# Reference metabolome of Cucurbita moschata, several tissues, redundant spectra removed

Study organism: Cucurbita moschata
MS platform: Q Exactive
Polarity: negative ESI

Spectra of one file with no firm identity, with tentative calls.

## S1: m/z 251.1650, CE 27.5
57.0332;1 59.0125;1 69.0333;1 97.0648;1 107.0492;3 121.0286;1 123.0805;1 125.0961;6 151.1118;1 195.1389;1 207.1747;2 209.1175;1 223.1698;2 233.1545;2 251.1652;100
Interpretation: Best ion formula, uncertain: C15H23O3-. This spectrum alone may not be enough to confirm it.

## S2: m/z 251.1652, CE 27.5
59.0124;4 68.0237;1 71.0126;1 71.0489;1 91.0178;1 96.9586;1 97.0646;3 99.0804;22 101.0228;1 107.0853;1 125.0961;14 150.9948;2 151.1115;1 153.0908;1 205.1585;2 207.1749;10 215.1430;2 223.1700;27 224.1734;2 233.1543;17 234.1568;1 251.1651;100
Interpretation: Ion formula C15H23O3-; adduct and structure open.

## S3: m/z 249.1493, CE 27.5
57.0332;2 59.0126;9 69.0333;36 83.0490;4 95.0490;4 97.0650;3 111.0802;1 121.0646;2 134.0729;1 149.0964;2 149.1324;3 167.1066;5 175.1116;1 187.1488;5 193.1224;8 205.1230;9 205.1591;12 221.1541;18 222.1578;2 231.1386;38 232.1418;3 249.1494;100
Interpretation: Best ion formula, uncertain: C15H21O3-. This spectrum alone may not be enough to confirm it.

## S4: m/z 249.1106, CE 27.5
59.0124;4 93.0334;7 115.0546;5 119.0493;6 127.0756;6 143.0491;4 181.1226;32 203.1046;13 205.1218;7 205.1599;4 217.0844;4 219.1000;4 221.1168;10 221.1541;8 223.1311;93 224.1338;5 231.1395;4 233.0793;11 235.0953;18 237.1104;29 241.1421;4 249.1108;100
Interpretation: Mass differences fit CO to 221.1168, CH2O2 to 203.1046.

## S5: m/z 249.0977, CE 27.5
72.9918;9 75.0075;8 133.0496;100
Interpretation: Best ion formula, uncertain: C10H17O7-.

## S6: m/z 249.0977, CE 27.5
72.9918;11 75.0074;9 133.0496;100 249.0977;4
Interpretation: Best ion formula, uncertain: C10H17O7-.

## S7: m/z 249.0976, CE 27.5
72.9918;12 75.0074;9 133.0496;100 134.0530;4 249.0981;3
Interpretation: Best ion formula, uncertain: C10H17O7-.

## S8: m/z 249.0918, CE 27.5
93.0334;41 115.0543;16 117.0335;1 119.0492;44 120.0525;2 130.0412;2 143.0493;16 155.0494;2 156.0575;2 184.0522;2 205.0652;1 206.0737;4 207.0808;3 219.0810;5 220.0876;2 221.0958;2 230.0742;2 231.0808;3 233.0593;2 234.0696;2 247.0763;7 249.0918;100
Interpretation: C17H13O2-; most likely C17H14O2 as [M-H]-. No structure assigned.

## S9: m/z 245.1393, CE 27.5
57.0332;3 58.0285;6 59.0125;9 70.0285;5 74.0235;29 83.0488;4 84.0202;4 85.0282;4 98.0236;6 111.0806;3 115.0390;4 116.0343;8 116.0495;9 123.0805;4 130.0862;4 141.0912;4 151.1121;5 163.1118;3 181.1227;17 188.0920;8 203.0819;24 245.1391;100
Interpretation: Best ion formula, uncertain: C12H21O5-.

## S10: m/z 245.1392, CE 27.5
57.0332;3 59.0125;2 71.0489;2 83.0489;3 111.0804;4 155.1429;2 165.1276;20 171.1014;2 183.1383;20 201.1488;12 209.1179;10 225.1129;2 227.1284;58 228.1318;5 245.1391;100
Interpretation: Best ion formula, uncertain: C12H21O5-. This spectrum alone may not be enough to confirm it.

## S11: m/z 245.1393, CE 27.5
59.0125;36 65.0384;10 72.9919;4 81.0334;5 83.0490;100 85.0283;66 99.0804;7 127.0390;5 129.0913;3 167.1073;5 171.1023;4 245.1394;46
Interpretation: Ion formula C12H21O5-; adduct and structure open.

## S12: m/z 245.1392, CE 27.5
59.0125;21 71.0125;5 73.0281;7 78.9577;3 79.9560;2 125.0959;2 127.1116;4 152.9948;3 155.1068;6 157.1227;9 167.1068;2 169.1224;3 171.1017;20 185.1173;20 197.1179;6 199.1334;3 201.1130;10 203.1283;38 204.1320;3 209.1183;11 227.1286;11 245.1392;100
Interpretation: Ion formula C12H21O5-; adduct and structure open.

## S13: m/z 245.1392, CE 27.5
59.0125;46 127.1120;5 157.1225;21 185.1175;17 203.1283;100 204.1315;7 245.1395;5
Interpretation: Mass differences fit C2H2O to 203.1283, C2H4O2 to 185.1175.

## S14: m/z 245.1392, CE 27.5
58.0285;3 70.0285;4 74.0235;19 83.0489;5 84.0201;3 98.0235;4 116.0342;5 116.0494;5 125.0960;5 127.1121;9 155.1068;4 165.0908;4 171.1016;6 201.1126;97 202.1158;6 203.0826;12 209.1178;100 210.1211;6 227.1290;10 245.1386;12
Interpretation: Mass differences fit H2O to 227.1290, 2 H2O to 209.1178.

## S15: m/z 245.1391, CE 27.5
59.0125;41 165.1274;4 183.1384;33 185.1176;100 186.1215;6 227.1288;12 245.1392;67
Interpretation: Best ion formula, uncertain: C12H21O5-. This spectrum alone may not be enough to confirm it.

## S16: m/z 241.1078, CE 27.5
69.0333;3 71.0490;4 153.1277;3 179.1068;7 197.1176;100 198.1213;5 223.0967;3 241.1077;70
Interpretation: Best ion formula, uncertain: C12H17O5-. This spectrum alone may not be enough to confirm it.

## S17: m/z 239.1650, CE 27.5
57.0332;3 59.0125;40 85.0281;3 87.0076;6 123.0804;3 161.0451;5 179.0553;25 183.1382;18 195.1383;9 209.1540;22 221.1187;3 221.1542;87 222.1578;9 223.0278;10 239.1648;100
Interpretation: Mass differences fit H2O to 221.1542, CH2O to 209.1540.

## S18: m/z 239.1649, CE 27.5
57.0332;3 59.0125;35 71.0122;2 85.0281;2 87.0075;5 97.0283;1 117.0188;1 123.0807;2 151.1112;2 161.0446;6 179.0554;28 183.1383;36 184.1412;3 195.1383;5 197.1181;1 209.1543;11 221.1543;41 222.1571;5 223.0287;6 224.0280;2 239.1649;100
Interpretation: Mass differences fit H2O to 221.1543, CH2O to 209.1543.

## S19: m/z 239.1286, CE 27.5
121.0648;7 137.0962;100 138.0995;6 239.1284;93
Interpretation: Best ion formula, uncertain: C13H19O4-. This spectrum alone may not be enough to confirm it.

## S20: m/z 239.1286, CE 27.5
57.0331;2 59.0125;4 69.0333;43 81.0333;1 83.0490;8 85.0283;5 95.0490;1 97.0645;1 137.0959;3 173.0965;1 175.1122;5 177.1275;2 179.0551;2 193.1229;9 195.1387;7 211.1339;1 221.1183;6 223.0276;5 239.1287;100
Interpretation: Ion formula C13H19O4-; adduct and structure open.

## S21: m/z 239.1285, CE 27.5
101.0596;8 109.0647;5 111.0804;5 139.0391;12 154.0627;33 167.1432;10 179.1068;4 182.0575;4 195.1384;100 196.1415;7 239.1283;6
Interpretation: Mass differences fit CO2 to 195.1384. Small ions: 154.0627 C6H8N3O2-.

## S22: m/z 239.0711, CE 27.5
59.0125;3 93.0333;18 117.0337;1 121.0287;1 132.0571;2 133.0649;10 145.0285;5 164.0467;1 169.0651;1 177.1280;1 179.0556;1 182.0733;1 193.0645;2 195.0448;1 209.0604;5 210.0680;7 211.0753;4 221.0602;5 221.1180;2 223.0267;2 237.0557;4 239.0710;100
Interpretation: Ion formula C15H11O3-; adduct and structure open.
